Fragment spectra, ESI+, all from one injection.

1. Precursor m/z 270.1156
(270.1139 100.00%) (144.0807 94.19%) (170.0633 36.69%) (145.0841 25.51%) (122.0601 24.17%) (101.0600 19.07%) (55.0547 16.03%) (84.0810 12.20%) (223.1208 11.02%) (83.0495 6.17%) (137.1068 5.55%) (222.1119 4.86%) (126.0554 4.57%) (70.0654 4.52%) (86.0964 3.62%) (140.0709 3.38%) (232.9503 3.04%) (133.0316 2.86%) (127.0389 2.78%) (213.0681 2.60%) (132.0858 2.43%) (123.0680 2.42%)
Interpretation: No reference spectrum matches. Tentative formulas, best first: C13H20NO3S+ 0.58. If right, neutral C13H19NO3S, [M+H]+. Assuming C13H20NO3S+: assigned ions: 222.1119 C12H16NO3+, 170.0633 C8H12NOS+, 144.0807 C10H10N+, 126.0554 C6H8NO2+, 122.0601 C7H8NO+, 101.0600 C5H9O2+, 84.0810 C5H10N+, 83.0495 C5H7O+, 70.0654 C4H8N+, 55.0547 C4H7+. Observed at 2.5 min.

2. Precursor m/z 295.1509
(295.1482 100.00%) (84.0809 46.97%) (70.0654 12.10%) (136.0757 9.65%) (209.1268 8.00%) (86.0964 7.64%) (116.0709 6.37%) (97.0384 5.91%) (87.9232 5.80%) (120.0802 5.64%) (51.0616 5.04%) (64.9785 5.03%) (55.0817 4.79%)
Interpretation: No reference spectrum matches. Formula: undetermined. By mass alone: 120.0802 C8H10N+, 116.0709 C5H10NO2+, 86.0964 C5H12N+, 84.0809 C5H10N+, 70.0654 C4H8N+. Observed at 2.5 min.

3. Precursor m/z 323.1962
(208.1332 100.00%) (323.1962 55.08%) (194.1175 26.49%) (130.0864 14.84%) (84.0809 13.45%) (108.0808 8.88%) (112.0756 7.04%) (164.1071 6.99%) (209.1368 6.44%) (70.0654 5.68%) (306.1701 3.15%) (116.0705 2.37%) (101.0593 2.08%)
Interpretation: Tentative composition C17H27N2O4+. This spectrum alone may not be enough to confirm it. Observed at 2.5 min.
Assigned peaks: m/z 70.0654 C4H8N+; m/z 84.0809 C5H10N+; m/z 108.0808 C7H10N+; m/z 112.0756 C6H10NO+; m/z 130.0864 C6H12NO2+ loss of C11H15NO2; m/z 164.1071 C10H14NO+ loss of C7H13NO3; m/z 194.1175 C11H16NO2+ loss of C6H11NO2; m/z 208.1332 C12H18NO2+ loss of C5H9NO2; m/z 323.1962 C17H27N2O4+ (precursor)

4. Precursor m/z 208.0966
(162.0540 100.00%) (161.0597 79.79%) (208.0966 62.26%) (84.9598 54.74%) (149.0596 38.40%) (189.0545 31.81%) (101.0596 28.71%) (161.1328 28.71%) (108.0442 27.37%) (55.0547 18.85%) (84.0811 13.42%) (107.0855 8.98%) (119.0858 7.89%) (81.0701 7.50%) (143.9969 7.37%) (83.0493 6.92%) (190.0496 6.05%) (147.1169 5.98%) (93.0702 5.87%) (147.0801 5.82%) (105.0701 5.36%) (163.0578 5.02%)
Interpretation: Tentative composition C11H14NO3+. Another ion of the same compound would help confirm this. Observed at 2.4 min.
Assigned peaks: m/z 55.0547 C4H7+ loss of C7H7NO3; m/z 81.0701 C6H9+ loss of C5H5NO3; m/z 83.0493 C5H7O+ loss of C6H7NO2; m/z 84.0811 C5H10N+ loss of C6H4O3; m/z 93.0702 C7H9+ loss of C4H5NO3; m/z 101.0596 C5H9O2+ loss of C6H5NO; m/z 105.0701 C8H9+ loss of C3H5NO3; m/z 107.0855 C8H11+ loss of C3H3NO3; m/z 108.0442 C6H6NO+ loss of C5H8O2; m/z 119.0858 C9H11+ loss of C2H3NO3; m/z 147.0801 C10H11O+ loss of CH3NO2; m/z 149.0596 C9H9O2+ loss of C2H5NO; m/z 161.0597 C10H9O2+ loss of CH5NO; m/z 162.0540 C9H8NO2+ loss of C2H6O; m/z 208.0966 C11H14NO3+ (precursor)

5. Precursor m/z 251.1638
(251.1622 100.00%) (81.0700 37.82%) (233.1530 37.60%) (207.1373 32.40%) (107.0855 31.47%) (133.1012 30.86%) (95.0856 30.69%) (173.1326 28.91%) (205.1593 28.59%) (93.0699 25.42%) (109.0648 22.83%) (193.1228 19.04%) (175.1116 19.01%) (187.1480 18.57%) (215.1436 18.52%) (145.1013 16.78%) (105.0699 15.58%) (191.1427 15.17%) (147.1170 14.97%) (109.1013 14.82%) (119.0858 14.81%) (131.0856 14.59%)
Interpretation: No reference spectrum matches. Formula: undetermined. Precursor loses H2O to 233.1530, 2 H2O to 215.1436, CH2O2 to 205.1593, CH2O2 + H2O to 187.1480. By mass alone: 173.1326 C13H17+, 147.1170 C11H15+, 145.1013 C11H13+, 133.1012 C10H13+, 131.0856 C10H11+, 119.0858 C9H11+, 109.1013 C8H13+, 109.0648 C7H9O+, 107.0855 C8H11+, 105.0699 C8H9+, 95.0856 C7H11+, 93.0699 C7H9+, 81.0700 C6H9+. Observed at 2.4 min.

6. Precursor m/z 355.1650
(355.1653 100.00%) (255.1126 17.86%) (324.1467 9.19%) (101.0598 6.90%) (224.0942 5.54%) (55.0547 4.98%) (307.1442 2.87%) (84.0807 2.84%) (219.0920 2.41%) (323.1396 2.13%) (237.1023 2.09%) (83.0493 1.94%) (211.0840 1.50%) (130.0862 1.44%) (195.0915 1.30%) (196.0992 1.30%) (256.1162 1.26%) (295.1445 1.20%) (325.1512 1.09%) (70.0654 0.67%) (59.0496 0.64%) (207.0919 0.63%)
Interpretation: Tentative composition C20H23N2O4+. Another ion of the same compound would help confirm this. Observed at 2.4 min.
Assigned peaks: m/z 55.0547 C4H7+; m/z 83.0493 C5H7O+; m/z 84.0807 C5H10N+; m/z 101.0598 C5H9O2+; m/z 130.0862 C6H12NO2+; m/z 195.0915 C13H11N2+ loss of C7H12O4; m/z 219.0920 C15H11N2+ loss of C5H12O4; m/z 224.0942 C14H12N2O+•; m/z 237.1023 C15H13N2O+ loss of C5H10O3; m/z 255.1126 C15H15N2O2+ loss of C5H8O2; m/z 295.1445 C18H19N2O2+ loss of C2H4O2; m/z 307.1442 C19H19N2O2+ loss of CH4O2; m/z 323.1396 C19H19N2O3+ loss of CH4O; m/z 324.1467 C19H20N2O3+•; m/z 355.1653 C20H23N2O4+ (precursor)

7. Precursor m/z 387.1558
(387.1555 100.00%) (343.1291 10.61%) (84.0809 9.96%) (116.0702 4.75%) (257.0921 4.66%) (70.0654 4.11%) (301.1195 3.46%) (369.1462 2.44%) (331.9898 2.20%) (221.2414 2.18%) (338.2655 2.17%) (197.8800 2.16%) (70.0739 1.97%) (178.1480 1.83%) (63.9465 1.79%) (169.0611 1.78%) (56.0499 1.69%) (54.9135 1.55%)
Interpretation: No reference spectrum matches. Tentative formulas, best first: C20H23N2O6+ 0.26. Precursor loses H2O to 369.1462. By mass alone: 116.0702 C5H10NO2+, 84.0809 C5H10N+, 70.0654 C4H8N+, 56.0499 C3H6N+. Observed at 2.4 min.

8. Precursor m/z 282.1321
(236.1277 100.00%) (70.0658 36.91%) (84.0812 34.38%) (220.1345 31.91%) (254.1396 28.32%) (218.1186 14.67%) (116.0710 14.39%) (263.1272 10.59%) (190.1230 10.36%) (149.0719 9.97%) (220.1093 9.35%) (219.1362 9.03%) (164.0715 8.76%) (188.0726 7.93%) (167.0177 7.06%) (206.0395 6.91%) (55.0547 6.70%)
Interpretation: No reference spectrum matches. Tentative formulas, best first: C14H20NO5+ 0.86. If right, neutral C14H19NO5, [M+H]+. Assuming C14H20NO5+: fragments: 254.1396 C13H20NO4+, 236.1277 C13H18NO3+, 218.1186 C13H16NO2+, 190.1230 C12H16NO+, 164.0715 C9H10NO2+, 116.0710 C5H10NO2+, 84.0812 C5H10N+, 70.0658 C4H8N+, 55.0547 C4H7+. Precursor loses CH2O2 to 236.1277. Observed at 2.4 min.

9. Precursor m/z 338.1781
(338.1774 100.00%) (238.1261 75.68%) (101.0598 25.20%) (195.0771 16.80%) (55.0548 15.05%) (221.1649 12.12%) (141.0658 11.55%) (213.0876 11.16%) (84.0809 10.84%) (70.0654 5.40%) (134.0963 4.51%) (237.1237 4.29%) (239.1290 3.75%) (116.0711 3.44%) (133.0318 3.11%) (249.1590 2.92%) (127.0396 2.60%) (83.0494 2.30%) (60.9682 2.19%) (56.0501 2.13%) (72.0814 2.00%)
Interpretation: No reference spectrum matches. Tentative formulas, best first: C18H28NO3S+ 0.43. By mass alone: 141.0658 C6H9N2O2+, 134.0963 C9H12N+, 101.0598 C5H9O2+, 84.0809 C5H10N+, 70.0654 C4H8N+, 55.0548 C4H7+. Observed at 2.4 min.

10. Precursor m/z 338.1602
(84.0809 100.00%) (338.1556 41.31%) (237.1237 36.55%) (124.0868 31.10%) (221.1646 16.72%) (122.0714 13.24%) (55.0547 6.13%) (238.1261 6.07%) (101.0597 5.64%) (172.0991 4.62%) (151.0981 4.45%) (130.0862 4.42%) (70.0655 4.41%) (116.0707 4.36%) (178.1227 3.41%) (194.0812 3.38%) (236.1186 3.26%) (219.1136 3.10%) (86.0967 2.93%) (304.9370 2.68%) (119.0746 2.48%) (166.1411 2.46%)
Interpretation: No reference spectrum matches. Formula: undetermined. By mass alone: 124.0868 C6H10N3+, 101.0597 C5H9O2+, 84.0809 C5H10N+, 55.0547 C4H7+. Observed at 2.5 min.

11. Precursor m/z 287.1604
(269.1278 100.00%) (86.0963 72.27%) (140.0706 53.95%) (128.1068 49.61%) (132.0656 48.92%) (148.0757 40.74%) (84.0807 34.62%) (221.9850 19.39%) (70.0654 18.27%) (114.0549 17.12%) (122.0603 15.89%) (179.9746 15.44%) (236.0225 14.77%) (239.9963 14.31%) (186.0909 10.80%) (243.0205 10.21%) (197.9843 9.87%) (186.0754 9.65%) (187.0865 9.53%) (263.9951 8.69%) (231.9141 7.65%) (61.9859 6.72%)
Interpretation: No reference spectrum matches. Formula: undetermined. Precursor loses C8H13NO5 to 84.0807. By mass alone: 132.0656 C5H10NO3+, 122.0603 C7H8NO+, 114.0549 C5H8NO2+, 86.0963 C5H12N+, 84.0807 C5H10N+, 70.0654 C4H8N+. Observed at 2.4 min.

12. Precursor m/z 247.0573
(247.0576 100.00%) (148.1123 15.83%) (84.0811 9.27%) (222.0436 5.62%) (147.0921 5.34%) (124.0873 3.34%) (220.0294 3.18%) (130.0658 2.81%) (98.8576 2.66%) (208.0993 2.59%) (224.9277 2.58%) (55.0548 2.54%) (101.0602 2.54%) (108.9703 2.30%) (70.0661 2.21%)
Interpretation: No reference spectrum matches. Formula: undetermined. By mass alone: 101.0602 C5H9O2+, 55.0548 C4H7+. Observed at 2.4 min.

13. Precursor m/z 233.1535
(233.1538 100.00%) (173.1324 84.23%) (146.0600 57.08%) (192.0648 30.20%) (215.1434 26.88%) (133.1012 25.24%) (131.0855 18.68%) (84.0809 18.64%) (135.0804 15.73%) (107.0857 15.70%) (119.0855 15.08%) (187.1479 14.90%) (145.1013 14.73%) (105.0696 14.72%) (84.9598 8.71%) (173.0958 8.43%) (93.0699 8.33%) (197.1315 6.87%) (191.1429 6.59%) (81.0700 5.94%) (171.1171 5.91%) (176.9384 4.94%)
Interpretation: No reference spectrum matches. Formula: undetermined. Precursor loses H2O to 215.1434, CH2O2 to 187.1479, C2H4O2 to 173.1324. By mass alone: 173.1324 C13H17+, 171.1171 C13H15+, 145.1013 C11H13+, 133.1012 C10H13+, 131.0855 C10H11+, 119.0855 C9H11+, 107.0857 C8H11+, 105.0696 C8H9+, 93.0699 C7H9+, 84.0809 C5H10N+, 81.0700 C6H9+. Observed at 2.4 min.

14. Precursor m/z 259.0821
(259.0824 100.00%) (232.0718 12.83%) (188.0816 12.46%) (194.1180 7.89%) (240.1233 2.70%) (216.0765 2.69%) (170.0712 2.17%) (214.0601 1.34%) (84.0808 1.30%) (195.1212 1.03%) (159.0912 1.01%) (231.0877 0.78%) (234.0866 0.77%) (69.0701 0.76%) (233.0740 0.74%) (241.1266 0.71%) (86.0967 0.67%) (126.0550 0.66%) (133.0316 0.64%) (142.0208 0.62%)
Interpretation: Likely formula C12H10N4O3 ([M+H]+, ion C12H11N4O3+). This scan alone may not settle the call. Observed at 2.3 min.
Chance of each structure for C12H10N4O3 [M+H]+: 8-methoxy-7-methyl-1H-benzo[g]pteridine-2,4-dione, COc1cc2nc3[nH]c(=O)[nH]c(=O)c3nc2cc1C 9%; 11-hydroxylumichrome, Cc1cc2nc3[nH]c(=O)[nH]c(=O)c3nc2cc1CO 6%; none of these 85%
Assigned peaks: m/z 126.0550 C6H8NO2+ loss of C6H3N3O; m/z 159.0912 C10H11N2+ loss of C2N2O3; m/z 170.0712 C10H8N3+ loss of C2H3NO3; m/z 188.0816 C10H10N3O+ loss of C2HNO2; m/z 214.0601 C11H8N3O2+ loss of CH3NO; m/z 216.0765 C11H10N3O2+ loss of HNCO; m/z 231.0877 C11H11N4O2+ loss of CO; m/z 232.0718 C11H10N3O3+ loss of HCN; m/z 259.0824 C12H11N4O3+ (precursor)

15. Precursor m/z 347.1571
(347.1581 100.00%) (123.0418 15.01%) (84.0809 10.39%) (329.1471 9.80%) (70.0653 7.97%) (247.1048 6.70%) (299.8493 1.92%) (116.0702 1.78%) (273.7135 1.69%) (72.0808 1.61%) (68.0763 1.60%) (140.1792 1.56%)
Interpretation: Tentative composition C16H24N2NaO5+. Another ion of the same compound would help confirm this. Observed at 2.4 min.
Assigned peaks: m/z 70.0653 C4H8N+; m/z 72.0808 C4H10N+; m/z 84.0809 C5H10N+; m/z 116.0702 C5H10NO2+; m/z 123.0418 C5H8NaO2+; m/z 247.1048 C11H16N2NaO3+ loss of C5H8O2; m/z 329.1471 C16H22N2NaO4+ loss of H2O; m/z 347.1581 C16H24N2NaO5+ (precursor)

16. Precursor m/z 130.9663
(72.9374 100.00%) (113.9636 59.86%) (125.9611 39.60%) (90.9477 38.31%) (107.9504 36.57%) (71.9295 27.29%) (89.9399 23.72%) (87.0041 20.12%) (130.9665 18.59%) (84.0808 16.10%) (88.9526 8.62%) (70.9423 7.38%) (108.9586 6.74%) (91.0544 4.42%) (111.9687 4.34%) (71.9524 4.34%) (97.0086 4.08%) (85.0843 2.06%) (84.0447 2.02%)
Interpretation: Likely inorganic or metal-containing ion. Observed at 2.5 min.

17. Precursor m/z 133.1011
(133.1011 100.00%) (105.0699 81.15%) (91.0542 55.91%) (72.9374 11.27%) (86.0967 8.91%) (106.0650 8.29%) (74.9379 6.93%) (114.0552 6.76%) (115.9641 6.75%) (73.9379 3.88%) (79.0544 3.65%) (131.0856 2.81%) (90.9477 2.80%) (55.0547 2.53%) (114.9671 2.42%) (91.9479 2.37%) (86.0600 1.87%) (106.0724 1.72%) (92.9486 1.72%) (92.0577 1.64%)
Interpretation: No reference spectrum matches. Formula: undetermined. Precursor loses C2H4 to 105.0699, C3H6 to 91.0542. By mass alone: 105.0699 C8H9+, 91.0542 C7H7+. Observed at 2.5 min.

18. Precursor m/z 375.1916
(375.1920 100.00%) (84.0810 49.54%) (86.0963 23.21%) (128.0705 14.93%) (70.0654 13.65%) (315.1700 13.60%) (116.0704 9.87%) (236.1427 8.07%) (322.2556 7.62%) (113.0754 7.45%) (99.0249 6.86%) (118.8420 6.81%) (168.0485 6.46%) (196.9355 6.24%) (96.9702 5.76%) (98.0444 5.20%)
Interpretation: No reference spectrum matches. Formula: undetermined. Precursor loses C2H4O2 to 315.1700. By mass alone: 116.0704 C5H10NO2+, 86.0963 C5H12N+, 84.0810 C5H10N+, 70.0654 C4H8N+. Observed at 2.4 min.

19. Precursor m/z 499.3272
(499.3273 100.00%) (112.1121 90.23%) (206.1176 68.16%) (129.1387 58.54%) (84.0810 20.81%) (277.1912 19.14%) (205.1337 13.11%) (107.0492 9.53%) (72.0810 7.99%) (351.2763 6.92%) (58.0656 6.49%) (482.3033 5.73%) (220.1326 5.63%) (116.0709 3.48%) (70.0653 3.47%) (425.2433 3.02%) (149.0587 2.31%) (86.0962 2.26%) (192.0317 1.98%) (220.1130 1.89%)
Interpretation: Tentatively O=C(CCc1ccccc1O)NCCCNCCCCNCCCNC(=O)CCc1ccccc1O or a related isomer (C28H42N4O4, [M+H]+). Likely class: Phenols. Observed at 2.4 min.
Chance of each structure for C28H42N4O4 [M+H]+: O=C(CCc1ccccc1O)NCCCNCCCCNCCCNC(=O)CCc1ccccc1O 17%; NCCCNCCCCN(CCCNC(=O)CCc1ccc(O)cc1)C(=O)CCc1ccc(O)cc1 (in silico) 7%; O=C(CCc1ccc(O)cc1)NCCCNCCCCNCCCNC(=O)CCc1ccc(O)cc1 4%; none of these 72%
Assigned peaks: m/z 58.0656 C3H8N+; m/z 72.0810 C4H10N+; m/z 84.0810 C5H10N+; m/z 107.0492 C7H7O+; m/z 112.1121 C7H14N+; m/z 129.1387 C7H17N2+; m/z 205.1337 C12H17N2O+; m/z 206.1176 C12H16NO2+; m/z 220.1326 C13H18NO2+; m/z 277.1912 C16H25N2O2+; m/z 351.2763 C19H35N4O2+ loss of C9H8O2; m/z 482.3033 C28H40N3O4+ loss of NH3; m/z 499.3273 C28H43N4O4+ (precursor)

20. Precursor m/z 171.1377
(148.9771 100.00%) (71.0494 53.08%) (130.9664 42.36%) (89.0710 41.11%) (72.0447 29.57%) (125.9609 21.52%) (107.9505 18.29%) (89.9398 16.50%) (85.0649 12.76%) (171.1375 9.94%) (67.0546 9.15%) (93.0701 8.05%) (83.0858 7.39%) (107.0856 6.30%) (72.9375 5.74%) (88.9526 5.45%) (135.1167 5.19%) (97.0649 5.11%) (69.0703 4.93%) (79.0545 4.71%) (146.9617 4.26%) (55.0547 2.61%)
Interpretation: The ion is C10H19O2+. Much of the strong signal is not assigned to this ion. Observed at 2.3 min.

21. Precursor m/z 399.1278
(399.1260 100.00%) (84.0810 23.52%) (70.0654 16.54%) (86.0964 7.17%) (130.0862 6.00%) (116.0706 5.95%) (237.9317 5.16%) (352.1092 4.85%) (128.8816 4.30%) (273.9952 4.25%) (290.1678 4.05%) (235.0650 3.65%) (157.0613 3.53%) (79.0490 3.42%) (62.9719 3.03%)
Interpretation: [M+Na]+ of C17H20N4O6, probably Riboflavin, Cc1cc2nc3c(=O)[nH]c(=O)nc-3n(CC(O)C(O)C(O)CO)c2cc1C. This scan alone may not settle the call. Observed at 2.5 min.
Chance of each structure for C17H20N4O6 [M+Na]+: Riboflavin, Cc1cc2nc3c(=O)[nH]c(=O)nc-3n(CC(O)C(O)C(O)CO)c2cc1C 80%; none of these 20%
Assigned peaks: m/z 70.0654 C4H8N+; m/z 84.0810 C5H10N+; m/z 86.0964 C5H12N+; m/z 116.0706 C5H10NO2+; m/z 130.0862 C6H12NO2+; m/z 157.0613 C6H9N2O3+; m/z 235.0650 C4H12N4NaO6+ loss of C13H8; m/z 399.1260 C17H20N4NaO6+ (precursor)

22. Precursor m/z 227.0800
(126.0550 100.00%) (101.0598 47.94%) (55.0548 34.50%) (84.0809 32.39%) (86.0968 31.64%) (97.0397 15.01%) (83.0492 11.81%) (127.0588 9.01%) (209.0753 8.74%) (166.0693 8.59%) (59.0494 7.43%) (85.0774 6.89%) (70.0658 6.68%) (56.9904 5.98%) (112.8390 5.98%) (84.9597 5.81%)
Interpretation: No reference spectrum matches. Tentative formulas, best first: C13H11N2O2+ 0.32. By mass alone: 126.0550 C6H8NO2+, 101.0598 C5H9O2+, 97.0397 C4H5N2O+, 86.0968 C5H12N+, 84.0809 C5H10N+, 83.0492 C5H7O+, 70.0658 C4H8N+, 59.0494 C3H7O+, 55.0548 C4H7+. Observed at 2.3 min.

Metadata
Organism or sample type: Rattus norvegicus
Instrument: Q Exactive
Preparation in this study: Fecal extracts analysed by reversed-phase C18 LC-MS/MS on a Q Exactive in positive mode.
Run details: material: feces; treatment: prebiotic diet
Project: ONR Primary - Rat - fecal
Repository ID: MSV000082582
